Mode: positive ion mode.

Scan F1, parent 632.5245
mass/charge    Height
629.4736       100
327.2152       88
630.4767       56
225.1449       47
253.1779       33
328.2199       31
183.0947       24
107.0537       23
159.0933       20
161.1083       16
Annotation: No confident formula. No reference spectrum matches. tR 10.4 min.

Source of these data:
Source: Sarcophyton glaucum
Instrument: maXis
Material: soft coral tissue, dried
Latitude and longitude as deposited: 7.21 N, 134.38 E
Extract: dichloromethane-methanol (1:1)
Method: C18 reverse phase, ESI positive, maXis
Genotype: clade D
Dataset: Sarcophyton coral samples from Palau
